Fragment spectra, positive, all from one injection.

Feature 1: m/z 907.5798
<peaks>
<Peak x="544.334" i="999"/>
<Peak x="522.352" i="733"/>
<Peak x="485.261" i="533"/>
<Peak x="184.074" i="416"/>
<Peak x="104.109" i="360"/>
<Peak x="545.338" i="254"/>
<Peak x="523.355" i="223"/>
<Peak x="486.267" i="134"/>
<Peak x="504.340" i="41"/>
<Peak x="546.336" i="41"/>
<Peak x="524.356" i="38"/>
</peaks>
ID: Tentative composition C42H89N2O14P2+. Another ion of the same compound would help confirm this. tR 365 s.

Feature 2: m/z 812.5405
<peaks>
<Peak x="184.074" i="999"/>
<Peak x="627.460" i="158"/>
<Peak x="629.473" i="155"/>
<Peak x="631.490" i="123" ion="C39H67O6+"/>
<Peak x="753.467" i="93" ion="C41H70O10P+"/>
<Peak x="755.483" i="92" ion="C41H72O10P+"/>
<Peak x="751.455" i="92"/>
<Peak x="628.465" i="74"/>
<Peak x="630.476" i="61"/>
<Peak x="812.534" i="59" ion="precursor"/>
<Peak x="810.529" i="54"/>
<Peak x="632.495" i="53"/>
<Peak x="752.456" i="42"/>
<Peak x="754.469" i="42"/>
<Peak x="185.076" i="38"/>
<Peak x="146.983" i="35"/>
</peaks>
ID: C44H79NO10P+; most likely C44H78NO10P as [M+H]+. No structure assigned. Likely class: Glycerophospholipids. tR 461 s.

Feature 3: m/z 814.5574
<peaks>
<Peak x="184.074" i="999"/>
<Peak x="631.490" i="234" ion="C39H67O6+"/>
<Peak x="755.482" i="150" ion="C41H72O10P+"/>
<Peak x="629.474" i="114"/>
<Peak x="814.559" i="101" ion="precursor"/>
<Peak x="632.491" i="89"/>
<Peak x="185.077" i="74"/>
<Peak x="756.484" i="64"/>
<Peak x="753.464" i="62"/>
<Peak x="630.478" i="55"/>
<Peak x="812.540" i="49"/>
</peaks>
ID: A weak lead: PC 36:4;O2, C44H80NO10P, [M+H]+. tR 452 s.

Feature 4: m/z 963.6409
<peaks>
<Peak x="546.352" i="999"/>
<Peak x="487.276" i="513"/>
<Peak x="341.303" i="475" ion="C21H41O3+"/>
<Peak x="482.322" i="429" ion="C23H49NO7P+"/>
<Peak x="104.109" i="368"/>
<Peak x="547.354" i="291"/>
<Peak x="184.076" i="195"/>
<Peak x="488.279" i="153"/>
<Peak x="464.312" i="134" ion="C23H47NO6P+"/>
<Peak x="342.305" i="133"/>
<Peak x="483.323" i="115"/>
<Peak x="524.365" i="87"/>
<Peak x="548.367" i="65"/>
<Peak x="421.265" i="48"/>
<Peak x="216.062" i="38"/>
<Peak x="525.372" i="35"/>
<Peak x="198.048" i="31"/>
</peaks>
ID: Tentative composition C46H97N2O14P2+. tR 383 s.

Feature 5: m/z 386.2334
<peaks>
<Peak x="148.006" i="999" ion="C4H6NO3S+"/>
<Peak x="184.078" i="236"/>
<Peak x="285.190" i="180"/>
<Peak x="386.231" i="118" ion="precursor"/>
<Peak x="345.226" i="99"/>
<Peak x="126.022" i="80" ion="C2H8NO3S+"/>
<Peak x="282.282" i="74"/>
<Peak x="150.005" i="62"/>
<Peak x="135.116" i="60" ion="C10H15+"/>
<Peak x="148.063" i="55"/>
<Peak x="173.075" i="54"/>
<Peak x="250.153" i="48"/>
<Peak x="286.201" i="48" ion="C15H28NO4+"/>
<Peak x="185.080" i="45"/>
<Peak x="219.076" i="45"/>
<Peak x="109.106" i="37"/>
<Peak x="185.134" i="36"/>
<Peak x="165.090" i="36"/>
<Peak x="237.219" i="32"/>
<Peak x="246.047" i="30"/>
</peaks>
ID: Likely Tau-C16:0, CCCCCCCCCCCCCCCC(=O)NCCS(=O)(=O)O or a close isomer (C18H37NO4S, [M+Na]+). tR 370 s.
Structure candidates for C18H37NO4S [M+Na]+, most likely first: Tau-C16:0, CCCCCCCCCCCCCCCC(=O)NCCS(=O)(=O)O (0.34); not listed (0.66)

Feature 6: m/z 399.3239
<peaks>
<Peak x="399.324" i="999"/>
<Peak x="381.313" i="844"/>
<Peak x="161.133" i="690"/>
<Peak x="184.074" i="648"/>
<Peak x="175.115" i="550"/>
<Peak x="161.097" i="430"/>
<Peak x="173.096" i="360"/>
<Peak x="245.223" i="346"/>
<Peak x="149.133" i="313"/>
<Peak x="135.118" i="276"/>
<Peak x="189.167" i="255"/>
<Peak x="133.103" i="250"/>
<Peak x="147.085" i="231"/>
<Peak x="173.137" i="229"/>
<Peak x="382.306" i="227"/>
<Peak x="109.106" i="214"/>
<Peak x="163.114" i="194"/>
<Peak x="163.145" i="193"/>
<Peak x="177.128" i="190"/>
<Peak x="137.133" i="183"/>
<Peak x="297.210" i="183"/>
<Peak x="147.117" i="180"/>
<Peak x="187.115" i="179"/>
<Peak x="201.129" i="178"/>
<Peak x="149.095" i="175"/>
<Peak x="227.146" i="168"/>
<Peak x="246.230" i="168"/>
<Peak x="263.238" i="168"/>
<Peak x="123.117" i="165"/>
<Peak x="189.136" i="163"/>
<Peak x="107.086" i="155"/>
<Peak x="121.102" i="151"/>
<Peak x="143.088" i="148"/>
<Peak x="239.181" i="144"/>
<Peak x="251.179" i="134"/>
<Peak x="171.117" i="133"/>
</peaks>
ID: Precursor loses H2O to 381.313. Fragments with one fitting formula: 171.117 C13H15+, 161.133 C12H17+, 149.133 C11H17+, 147.117 C11H15+, 137.133 C10H17+, 135.118 C10H15+, 123.117 C9H15+, 107.086 C8H11+. Formula: undetermined. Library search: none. tR 441 s.

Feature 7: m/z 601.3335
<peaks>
<Peak x="341.303" i="999" ion="C21H41O3+"/>
<Peak x="342.306" i="310"/>
<Peak x="165.092" i="182" ion="C10H13O2+"/>
<Peak x="155.012" i="161"/>
<Peak x="98.987" i="61"/>
<Peak x="184.076" i="48"/>
<Peak x="335.074" i="47" ion="C9H20O11P+"/>
<Peak x="199.023" i="40" ion="C8H7O6+"/>
<Peak x="343.310" i="40"/>
<Peak x="267.274" i="39"/>
<Peak x="261.036" i="38"/>
</peaks>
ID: Likely the lipid LPI 18:0 (C27H53O12P, [M+H]+). tR 402 s.

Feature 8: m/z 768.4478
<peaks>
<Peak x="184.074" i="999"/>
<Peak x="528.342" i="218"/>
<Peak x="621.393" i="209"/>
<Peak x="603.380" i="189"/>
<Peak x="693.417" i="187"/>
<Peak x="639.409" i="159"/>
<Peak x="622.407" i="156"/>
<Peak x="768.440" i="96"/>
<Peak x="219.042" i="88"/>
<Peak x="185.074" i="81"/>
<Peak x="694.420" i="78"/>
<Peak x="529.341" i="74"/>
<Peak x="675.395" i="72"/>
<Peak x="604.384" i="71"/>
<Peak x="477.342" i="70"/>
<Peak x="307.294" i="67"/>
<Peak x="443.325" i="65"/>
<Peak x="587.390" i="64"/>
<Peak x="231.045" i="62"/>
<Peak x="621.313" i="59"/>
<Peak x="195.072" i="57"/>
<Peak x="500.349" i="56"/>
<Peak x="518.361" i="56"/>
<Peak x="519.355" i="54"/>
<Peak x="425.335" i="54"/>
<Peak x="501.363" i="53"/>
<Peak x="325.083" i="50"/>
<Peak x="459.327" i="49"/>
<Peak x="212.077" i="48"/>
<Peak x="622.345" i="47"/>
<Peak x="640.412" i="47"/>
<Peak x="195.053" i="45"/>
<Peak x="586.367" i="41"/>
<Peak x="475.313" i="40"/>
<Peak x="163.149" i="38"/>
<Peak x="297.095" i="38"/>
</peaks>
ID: Precursor loses C2H5NO2 to 693.417, C5H7NO3 to 639.409. Formula: undetermined. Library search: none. tR 399 s.

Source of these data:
Source given for the study: animalia
Mass spectrometer: maXis
Preparation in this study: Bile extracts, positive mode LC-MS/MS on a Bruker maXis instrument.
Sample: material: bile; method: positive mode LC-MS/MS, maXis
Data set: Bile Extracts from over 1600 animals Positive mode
Keywords: Bile Acids, Animals, Bile Salts
Accession: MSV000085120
